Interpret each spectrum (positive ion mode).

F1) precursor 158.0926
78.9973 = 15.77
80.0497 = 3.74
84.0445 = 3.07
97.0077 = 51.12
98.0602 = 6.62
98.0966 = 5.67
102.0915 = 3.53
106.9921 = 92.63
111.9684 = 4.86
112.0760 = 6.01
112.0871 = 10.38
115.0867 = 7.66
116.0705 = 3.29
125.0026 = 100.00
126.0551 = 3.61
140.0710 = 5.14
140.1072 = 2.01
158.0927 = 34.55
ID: Best ion formula, uncertain: C6H12N3O2+. This spectrum alone may not be enough to confirm it. Some main peaks are unassigned, so the spectrum may be mixed. RT 0.9 min.

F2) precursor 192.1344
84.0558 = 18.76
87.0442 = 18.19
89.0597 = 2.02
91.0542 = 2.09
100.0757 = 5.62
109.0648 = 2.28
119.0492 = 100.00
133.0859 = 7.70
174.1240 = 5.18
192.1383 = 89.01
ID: Small ions: 174.1240 C7H16N3O2+, 133.0859 C6H13O3+, 100.0757 C5H10NO+, 87.0442 C4H7O2+. Formula: undetermined. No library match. RT 1.2 min.

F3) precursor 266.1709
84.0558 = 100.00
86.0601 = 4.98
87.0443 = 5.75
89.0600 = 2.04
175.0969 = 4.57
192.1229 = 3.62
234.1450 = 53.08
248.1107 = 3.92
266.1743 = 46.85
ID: Mass differences fit CH4O to 234.1450. Small ions: 87.0443 C4H7O2+. Tentative formulas, best first: C10H24N3O5+ (76% of fragment height). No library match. RT 1.3 min.

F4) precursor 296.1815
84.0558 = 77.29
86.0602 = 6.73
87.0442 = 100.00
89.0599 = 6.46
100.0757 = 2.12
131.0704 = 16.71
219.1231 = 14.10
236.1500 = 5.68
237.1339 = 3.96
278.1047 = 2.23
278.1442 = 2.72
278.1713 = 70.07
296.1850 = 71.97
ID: Mass differences fit H2O to 278.1713. Small ions: 131.0704 C6H11O3+, 89.0599 C4H9O2+, 87.0442 C4H7O2+, 86.0602 C4H8NO+, 84.0558 C3H6N3+. Tentative formulas, best first: C11H26N3O6+ (85% of fragment height). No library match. RT 1.4 min.

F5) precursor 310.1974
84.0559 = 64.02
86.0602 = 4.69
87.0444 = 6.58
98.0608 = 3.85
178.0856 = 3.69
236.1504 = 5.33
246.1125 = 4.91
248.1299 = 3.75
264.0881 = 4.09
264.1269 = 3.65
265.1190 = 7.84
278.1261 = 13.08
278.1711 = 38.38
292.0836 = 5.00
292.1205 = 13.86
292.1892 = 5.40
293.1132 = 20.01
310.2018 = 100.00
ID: Mass differences fit CH4O to 278.1711. Small ions: 87.0444 C4H7O2+, 86.0602 C4H8NO+, 84.0559 C3H6N3+. Formula: undetermined. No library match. RT 2.2 min.

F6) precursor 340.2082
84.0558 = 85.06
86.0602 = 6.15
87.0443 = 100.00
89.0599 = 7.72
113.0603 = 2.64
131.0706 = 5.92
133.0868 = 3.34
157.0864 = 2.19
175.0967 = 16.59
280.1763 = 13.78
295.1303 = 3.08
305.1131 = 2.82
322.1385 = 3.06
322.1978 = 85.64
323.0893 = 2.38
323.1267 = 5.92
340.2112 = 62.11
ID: Mass differences fit H2O to 322.1978. Small ions: 131.0706 C6H11O3+, 89.0599 C4H9O2+, 87.0443 C4H7O2+, 86.0602 C4H8NO+, 84.0558 C3H6N3+. Tentative formulas, best first: C13H30N3O7+ (75% of fragment height). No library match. RT 2.3 min.

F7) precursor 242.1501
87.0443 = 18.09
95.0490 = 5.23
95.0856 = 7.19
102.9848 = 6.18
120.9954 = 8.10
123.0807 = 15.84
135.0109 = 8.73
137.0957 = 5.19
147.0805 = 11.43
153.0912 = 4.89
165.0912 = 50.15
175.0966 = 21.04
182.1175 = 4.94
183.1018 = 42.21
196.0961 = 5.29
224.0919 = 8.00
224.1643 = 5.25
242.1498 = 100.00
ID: Best ion formula, uncertain: C11H20N3O3+. RT 2.3 min.
Peak assignments: 87.0443 = C4H7O2+; 95.0490 = C6H7O+; 95.0856 = C7H11+; 123.0807 = C8H11O+; 137.0957 = C9H13O+; 147.0805 = C10H11O+ loss of CH9N3O2; 153.0912 = C9H13O2+ loss of C2H7N3O; 165.0912 = C10H13O2+ loss of CH7N3O; 182.1175 = C10H16NO2+ loss of CH4N2O; 183.1018 = C10H15O3+ loss of CH5N3; 196.0961 = C10H14NO3+ loss of CH6N2; 242.1498 = C11H20N3O3+ precursor

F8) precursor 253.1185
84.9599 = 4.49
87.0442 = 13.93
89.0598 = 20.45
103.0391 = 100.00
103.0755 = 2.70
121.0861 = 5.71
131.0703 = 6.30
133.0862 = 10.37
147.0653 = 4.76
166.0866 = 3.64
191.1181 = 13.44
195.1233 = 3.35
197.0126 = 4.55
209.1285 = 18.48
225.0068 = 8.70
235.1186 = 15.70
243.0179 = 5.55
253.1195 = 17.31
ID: The ion is C12H17N2O4+. A better scan would help confirm this. RT 2.4 min.
Peak assignments: 87.0442 = C4H7O2+; 89.0598 = C4H9O2+; 103.0391 = C4H7O3+; 121.0861 = C5H13O3+; 131.0703 = C6H11O3+; 133.0862 = C6H13O3+; 147.0653 = C6H11O4+; 191.1181 = C11H15N2O+ loss of CH2O3; 209.1285 = C11H17N2O2+ loss of CO2; 253.1195 = C12H17N2O4+ precursor

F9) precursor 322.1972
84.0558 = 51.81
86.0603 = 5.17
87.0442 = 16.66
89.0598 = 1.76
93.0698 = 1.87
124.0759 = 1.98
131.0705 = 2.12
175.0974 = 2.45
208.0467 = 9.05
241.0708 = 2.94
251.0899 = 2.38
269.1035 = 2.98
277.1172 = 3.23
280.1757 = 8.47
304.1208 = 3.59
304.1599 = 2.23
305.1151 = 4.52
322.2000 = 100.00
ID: Small ions: 87.0442 C4H7O2+, 86.0603 C4H8NO+, 84.0558 C3H6N3+. Tentative formulas, best first: C13H28N3O6+ (55% of fragment height). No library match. RT 2.6 min.

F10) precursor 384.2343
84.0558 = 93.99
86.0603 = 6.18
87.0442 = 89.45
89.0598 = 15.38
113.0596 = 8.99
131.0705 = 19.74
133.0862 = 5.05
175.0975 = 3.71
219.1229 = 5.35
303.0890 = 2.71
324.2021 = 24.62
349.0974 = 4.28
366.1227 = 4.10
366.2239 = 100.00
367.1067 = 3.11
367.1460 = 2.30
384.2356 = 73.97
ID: Mass differences fit H2O to 366.2239. Small ions: 133.0862 C6H13O3+, 131.0705 C6H11O3+, 113.0596 C6H9O2+, 89.0598 C4H9O2+, 87.0442 C4H7O2+, 86.0603 C4H8NO+, 84.0558 C3H6N3+. Tentative formulas, best first: C15H34N3O8+ (82% of fragment height). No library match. RT 2.7 min.

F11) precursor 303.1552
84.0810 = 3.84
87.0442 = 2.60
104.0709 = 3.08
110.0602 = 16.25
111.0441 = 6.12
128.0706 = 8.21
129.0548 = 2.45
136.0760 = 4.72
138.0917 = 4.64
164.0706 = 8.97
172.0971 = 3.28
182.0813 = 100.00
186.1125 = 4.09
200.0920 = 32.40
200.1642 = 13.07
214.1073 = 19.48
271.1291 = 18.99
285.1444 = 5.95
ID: C13H23N2O6+; most likely C13H22N2O6 as [M+H]+. No structure assigned. A better scan would help confirm this. RT 2.8 min.
Peak assignments: 110.0602 = C6H8NO+; 111.0441 = C6H7O2+; 128.0706 = C6H10NO2+; 136.0760 = C8H10NO+; 138.0917 = C8H12NO+; 164.0706 = C9H10NO2+; 182.0813 = C9H12NO3+; 186.1125 = C9H16NO3+; 200.0920 = C9H14NO4+; 200.1642 = C11H22NO2+; 214.1073 = C10H16NO4+ loss of C3H7NO2; 271.1291 = C12H19N2O5+ loss of CH4O; 285.1444 = C13H21N2O5+ loss of H2O

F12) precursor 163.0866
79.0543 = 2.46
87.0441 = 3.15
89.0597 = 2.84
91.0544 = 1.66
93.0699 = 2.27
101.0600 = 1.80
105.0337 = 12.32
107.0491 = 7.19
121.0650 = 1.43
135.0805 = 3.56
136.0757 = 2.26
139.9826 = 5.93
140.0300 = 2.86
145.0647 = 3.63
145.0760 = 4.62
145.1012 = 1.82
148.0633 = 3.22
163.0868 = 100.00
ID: C9H11N2O+; most likely C9H10N2O as [M+H]+. No structure assigned. RT 3.2 min.
Peak assignments: 79.0543 = C6H7+ loss of C3H4N2O; 91.0544 = C7H7+ loss of C2H4N2O; 93.0699 = C7H9+ loss of C2H2N2O; 105.0337 = C7H5O+ loss of C2H6N2; 107.0491 = C7H7O+ loss of C2H4N2; 121.0650 = C8H9O+ loss of CH2N2; 136.0757 = C8H10NO+ loss of HCN; 145.0760 = C9H9N2+ loss of H2O; 148.0633 = C8H8N2O+•; 163.0868 = C9H11N2O+ precursor

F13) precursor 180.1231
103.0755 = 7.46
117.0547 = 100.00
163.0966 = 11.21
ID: C7H18NO4+; most likely C7H14O4 as [M+NH4]+. No structure assigned. RT 3.9 min.
Candidates for C7H14O4 [M+NH4]+, with the chance of each: (1-ethoxy-3-hydroxypropan-2-yl) acetate, CCOCC(CO)OC(C)=O: 0.16; (2-ethoxy-3-hydroxypropyl) acetate, CCOC(CO)COC(C)=O: 0.05; something else: 0.79
Peak assignments: 103.0755 = C5H11O2+ loss of C2H7NO2; 117.0547 = C5H9O3+ loss of C2H9NO; 163.0966 = C7H15O4+ loss of NH3

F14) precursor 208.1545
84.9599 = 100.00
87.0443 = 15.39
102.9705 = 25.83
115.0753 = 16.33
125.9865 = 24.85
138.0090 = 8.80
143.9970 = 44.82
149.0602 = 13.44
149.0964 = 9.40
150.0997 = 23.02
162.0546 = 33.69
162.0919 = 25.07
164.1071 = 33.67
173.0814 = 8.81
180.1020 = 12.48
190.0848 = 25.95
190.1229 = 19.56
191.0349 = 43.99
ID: Best ion formula, uncertain: C9H22NO4+. This spectrum alone may not be enough to confirm it. Some main peaks are unassigned, so the spectrum may be mixed. RT 3.9 min.

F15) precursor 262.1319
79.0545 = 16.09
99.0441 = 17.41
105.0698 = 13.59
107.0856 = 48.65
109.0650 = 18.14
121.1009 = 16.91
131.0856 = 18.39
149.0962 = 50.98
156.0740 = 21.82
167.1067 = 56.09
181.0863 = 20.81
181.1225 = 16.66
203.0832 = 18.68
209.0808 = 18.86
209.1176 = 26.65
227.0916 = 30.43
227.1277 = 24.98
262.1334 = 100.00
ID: Small ions: 131.0856 C10H11+, 121.1009 C9H13+, 109.0650 C7H9O+, 107.0856 C8H11+, 105.0698 C8H9+, 99.0441 C5H7O2+, 79.0545 C6H7+. Tentative formulas, best first: C11H21ClN3O2+ (75% of fragment height). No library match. RT 3.9 min.

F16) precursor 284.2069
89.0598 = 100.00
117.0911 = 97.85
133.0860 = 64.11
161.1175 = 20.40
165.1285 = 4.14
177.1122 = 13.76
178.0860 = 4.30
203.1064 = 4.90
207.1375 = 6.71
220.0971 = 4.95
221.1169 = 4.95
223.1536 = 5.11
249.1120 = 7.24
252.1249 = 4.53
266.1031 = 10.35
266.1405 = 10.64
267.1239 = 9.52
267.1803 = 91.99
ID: [M+NH4]+ of C12H26O6; a weak lead is 3,6,9,12,15-Pentaoxaheptadecan-1-ol, CCOCCOCCOCCOCCOCCO or something close to it. RT 4.0 min.
Candidates for C12H26O6 [M+NH4]+, with the chance of each: 3,6,9,12,15-Pentaoxaheptadecan-1-ol, CCOCCOCCOCCOCCOCCO: 0.34; something else: 0.66
Peak assignments: 89.0598 = C4H9O2+; 117.0911 = C6H13O2+; 133.0860 = C6H13O3+; 165.1285 = C11H17O+; 223.1536 = C10H23O5+ loss of C2H7NO; 267.1803 = C12H27O6+ loss of NH3

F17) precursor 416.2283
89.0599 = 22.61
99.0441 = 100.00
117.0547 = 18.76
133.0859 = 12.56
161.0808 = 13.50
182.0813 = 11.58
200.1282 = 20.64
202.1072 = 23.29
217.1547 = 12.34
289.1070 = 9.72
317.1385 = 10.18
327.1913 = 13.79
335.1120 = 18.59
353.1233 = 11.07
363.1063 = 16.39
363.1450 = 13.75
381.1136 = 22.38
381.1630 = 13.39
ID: Best ion formula, uncertain: C20H34NO8+. RT 4.1 min.
Peak assignments: 89.0599 = C4H9O2+; 99.0441 = C5H7O2+; 117.0547 = C5H9O3+; 133.0859 = C6H13O3+; 161.0808 = C7H13O4+; 182.0813 = C9H12NO3+; 200.1282 = C10H18NO3+; 202.1072 = C9H16NO4+; 317.1385 = C18H21O5+ loss of C2H13NO3

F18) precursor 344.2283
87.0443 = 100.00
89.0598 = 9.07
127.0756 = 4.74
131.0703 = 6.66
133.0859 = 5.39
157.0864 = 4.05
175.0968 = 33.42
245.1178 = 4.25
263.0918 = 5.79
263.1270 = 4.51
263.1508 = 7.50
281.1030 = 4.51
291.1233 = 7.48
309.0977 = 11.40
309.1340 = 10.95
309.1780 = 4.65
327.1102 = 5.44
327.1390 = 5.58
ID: [M+NH4]+ of C14H30O8; a weak lead is heptaethylene glycol, OCCOCCOCCOCCOCCOCCOCCO or something close to it. RT 4.1 min.
Candidates for C14H30O8 [M+NH4]+, with the chance of each: heptaethylene glycol, OCCOCCOCCOCCOCCOCCOCCO: 0.34; something else: 0.66
Peak assignments: 87.0443 = C4H7O2+; 89.0598 = C4H9O2+; 127.0756 = C7H11O2+; 131.0703 = C6H11O3+; 133.0859 = C6H13O3+; 157.0864 = C8H13O3+; 175.0968 = C8H15O4+

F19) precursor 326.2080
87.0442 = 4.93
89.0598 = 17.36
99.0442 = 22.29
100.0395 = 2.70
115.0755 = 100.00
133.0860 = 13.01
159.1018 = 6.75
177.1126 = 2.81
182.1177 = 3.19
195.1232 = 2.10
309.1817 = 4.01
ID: Best ion formula, uncertain: C16H28N3O4+. RT 4.1 min.
Peak assignments: 87.0442 = C4H7O2+; 99.0442 = C5H7O2+; 115.0755 = C6H11O2+; 159.1018 = C8H15O3+; 309.1817 = C16H25N2O4+ loss of NH3

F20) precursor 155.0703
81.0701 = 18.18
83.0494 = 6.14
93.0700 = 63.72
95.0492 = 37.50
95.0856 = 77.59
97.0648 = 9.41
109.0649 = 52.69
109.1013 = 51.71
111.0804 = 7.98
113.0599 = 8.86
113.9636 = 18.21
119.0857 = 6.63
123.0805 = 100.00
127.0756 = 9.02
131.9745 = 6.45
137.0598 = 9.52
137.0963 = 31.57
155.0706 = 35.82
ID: The ion is C8H11O3+. Possibly formed in the source. RT 4.4 min.
Peak assignments: 81.0701 = C6H9+ loss of C2H2O3; 83.0494 = C5H7O+ loss of C3H4O2; 93.0700 = C7H9+ loss of CH2O3; 95.0492 = C6H7O+ loss of C2H4O2; 97.0648 = C6H9O+ loss of C2H2O2; 109.0649 = C7H9O+ loss of CH2O2; 111.0804 = C7H11O+ loss of CO2; 113.0599 = C6H9O2+ loss of C2H2O; 127.0756 = C7H11O2+ loss of CO; 137.0598 = C8H9O2+ loss of H2O; 155.0706 = C8H11O3+ precursor

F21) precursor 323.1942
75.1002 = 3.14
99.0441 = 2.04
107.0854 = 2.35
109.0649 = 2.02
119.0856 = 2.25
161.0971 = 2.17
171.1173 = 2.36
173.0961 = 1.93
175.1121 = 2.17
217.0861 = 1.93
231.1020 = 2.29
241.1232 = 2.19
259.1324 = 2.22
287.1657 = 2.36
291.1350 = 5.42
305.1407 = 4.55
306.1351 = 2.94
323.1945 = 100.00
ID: The ion is C15H28N2NaO4+. Another ion of the same compound would help confirm this. RT 5.0 min.

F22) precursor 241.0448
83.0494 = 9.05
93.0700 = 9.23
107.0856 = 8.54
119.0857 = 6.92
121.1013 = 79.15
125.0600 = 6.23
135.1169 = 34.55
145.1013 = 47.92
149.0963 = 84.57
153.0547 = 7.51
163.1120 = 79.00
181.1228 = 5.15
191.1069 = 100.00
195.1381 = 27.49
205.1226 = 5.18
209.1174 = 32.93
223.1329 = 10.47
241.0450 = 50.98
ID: Small ions: 83.0494 C5H7O+. Formula: undetermined. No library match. RT 5.6 min.

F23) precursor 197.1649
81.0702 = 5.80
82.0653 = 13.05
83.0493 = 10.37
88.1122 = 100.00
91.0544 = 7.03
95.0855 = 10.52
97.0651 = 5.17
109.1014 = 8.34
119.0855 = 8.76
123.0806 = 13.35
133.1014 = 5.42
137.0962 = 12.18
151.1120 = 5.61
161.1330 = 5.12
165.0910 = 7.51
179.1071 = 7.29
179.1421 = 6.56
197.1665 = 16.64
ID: C11H21N2O+; most likely C11H20N2O as [M+H]+. No structure assigned. RT 6.5 min.
Peak assignments: 81.0702 = C6H9+; 82.0653 = C5H8N+; 83.0493 = C5H7O+; 88.1122 = C5H14N+; 91.0544 = C7H7+; 95.0855 = C7H11+; 97.0651 = C6H9O+; 109.1014 = C8H13+ loss of C3H8N2O; 119.0855 = C9H11+ loss of C2H10N2O; 123.0806 = C8H11O+ loss of C3H10N2; 133.1014 = C10H13+ loss of CH8N2O; 137.0962 = C9H13O+ loss of C2H8N2; 151.1120 = C10H15O+ loss of CH6N2; 197.1665 = C11H21N2O+ precursor

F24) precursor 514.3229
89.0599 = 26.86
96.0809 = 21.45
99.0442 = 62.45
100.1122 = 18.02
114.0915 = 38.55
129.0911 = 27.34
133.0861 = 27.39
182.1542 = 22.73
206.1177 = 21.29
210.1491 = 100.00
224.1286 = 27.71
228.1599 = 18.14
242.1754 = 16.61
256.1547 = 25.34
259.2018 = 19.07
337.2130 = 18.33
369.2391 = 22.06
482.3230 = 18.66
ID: Best ion formula, uncertain: C23H48NO11+. A better scan would help confirm this. RT 6.7 min.
Peak assignments: 89.0599 = C4H9O2+; 99.0442 = C5H7O2+; 129.0911 = C7H13O2+; 133.0861 = C6H13O3+; 182.1542 = C11H20NO+; 206.1177 = C12H16NO2+; 210.1491 = C12H20NO2+; 224.1286 = C12H18NO3+; 228.1599 = C12H22NO3+; 242.1754 = C13H24NO3+; 256.1547 = C13H22NO4+

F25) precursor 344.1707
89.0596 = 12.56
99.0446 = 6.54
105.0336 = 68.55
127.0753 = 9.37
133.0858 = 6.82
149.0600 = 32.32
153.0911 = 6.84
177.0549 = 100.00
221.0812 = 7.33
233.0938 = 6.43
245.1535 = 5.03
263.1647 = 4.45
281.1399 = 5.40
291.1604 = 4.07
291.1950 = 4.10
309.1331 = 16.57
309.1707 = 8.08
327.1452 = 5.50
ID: [M+NH4]+ of C16H22O7; best candidate, uncertain: O=C(OCCOCCOCCOCCO)C(=O)c1ccccc1. Class: Benzene and substituted derivatives. RT 6.8 min.
Candidates for C16H22O7 [M+NH4]+, with the chance of each: O=C(OCCOCCOCCOCCO)C(=O)c1ccccc1: 0.54; something else: 0.46
Peak assignments: 89.0596 = C4H9O2+; 99.0446 = C5H7O2+; 105.0336 = C7H5O+; 127.0753 = C7H11O2+; 133.0858 = C6H13O3+; 149.0600 = C9H9O2+; 153.0911 = C9H13O2+; 177.0549 = C10H9O3+; 309.1331 = C16H21O6+ loss of H2O + NH3; 327.1452 = C16H23O7+ loss of NH3

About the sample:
Source given for the study: environmental samples
MS platform: Q Exactive
Sample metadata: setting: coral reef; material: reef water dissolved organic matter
Dataset: Moorea2021 Diel PearlJam Recharge
